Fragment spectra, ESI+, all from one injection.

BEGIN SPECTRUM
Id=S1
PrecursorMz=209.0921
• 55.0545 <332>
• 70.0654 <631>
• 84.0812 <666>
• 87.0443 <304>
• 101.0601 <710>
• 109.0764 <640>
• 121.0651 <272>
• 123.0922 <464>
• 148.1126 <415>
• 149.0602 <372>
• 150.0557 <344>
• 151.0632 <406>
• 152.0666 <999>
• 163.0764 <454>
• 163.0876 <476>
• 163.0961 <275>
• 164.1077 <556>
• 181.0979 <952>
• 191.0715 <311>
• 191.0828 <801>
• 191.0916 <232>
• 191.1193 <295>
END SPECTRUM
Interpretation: Precursor loses H2O to 191.0828, CO to 181.0979, CH2O2 to 163.0876, C3H2O3 to 123.0922. Small ions: 123.0922 C7H11N2+, 121.0651 C8H9O+, 109.0764 C6H9N2+, 101.0601 C5H9O2+, 87.0443 C4H7O2+, 84.0812 C5H10N+, 70.0654 C4H8N+, 55.0545 C4H7+. CE 30.

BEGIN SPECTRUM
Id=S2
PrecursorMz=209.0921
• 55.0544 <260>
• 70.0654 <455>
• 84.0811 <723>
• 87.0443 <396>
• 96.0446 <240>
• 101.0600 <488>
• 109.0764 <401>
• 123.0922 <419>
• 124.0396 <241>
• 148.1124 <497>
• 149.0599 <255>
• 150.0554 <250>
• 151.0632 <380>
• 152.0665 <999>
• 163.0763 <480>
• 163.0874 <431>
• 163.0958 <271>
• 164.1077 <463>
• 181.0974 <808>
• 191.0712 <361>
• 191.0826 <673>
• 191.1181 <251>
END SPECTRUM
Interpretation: Precursor loses H2O to 191.0826, CO to 181.0974, CH2O2 to 163.0874, C3H2O3 to 123.0922. Small ions: 150.0554 C8H8NO2+, 124.0396 C6H6NO2+, 123.0922 C7H11N2+, 109.0764 C6H9N2+, 101.0600 C5H9O2+, 96.0446 C5H6NO+, 87.0443 C4H7O2+, 84.0811 C5H10N+, 70.0654 C4H8N+, 55.0544 C4H7+. CE 30.

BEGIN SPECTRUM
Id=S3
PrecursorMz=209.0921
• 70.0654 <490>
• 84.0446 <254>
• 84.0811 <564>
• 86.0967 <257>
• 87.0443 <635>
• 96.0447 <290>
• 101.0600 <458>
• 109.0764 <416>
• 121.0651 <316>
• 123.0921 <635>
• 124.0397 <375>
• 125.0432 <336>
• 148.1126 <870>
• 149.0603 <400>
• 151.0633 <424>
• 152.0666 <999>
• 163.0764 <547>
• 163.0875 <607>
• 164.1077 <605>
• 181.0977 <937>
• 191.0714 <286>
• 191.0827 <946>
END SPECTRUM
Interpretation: Precursor loses H2O to 191.0827, CO to 181.0977, CH2O2 to 163.0875, C3H2O3 to 123.0921. Small ions: 124.0397 C6H6NO2+, 123.0921 C7H11N2+, 121.0651 C8H9O+, 109.0764 C6H9N2+, 101.0600 C5H9O2+, 96.0447 C5H6NO+, 87.0443 C4H7O2+, 84.0811 C5H10N+, 84.0446 C4H6NO+, 70.0654 C4H8N+. CE 30.

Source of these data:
Instrument: Thermo Orbitrap Exploris 480
This injection: extract: 50% methanol, C18 solid phase extraction; material: feces; clinical group: healthy control; chromatography: Reversed phase; CORTECS UPLC T3 (50 x 2.1mm, 1.6um); condition: Control; sample source: Fecal sample
Study: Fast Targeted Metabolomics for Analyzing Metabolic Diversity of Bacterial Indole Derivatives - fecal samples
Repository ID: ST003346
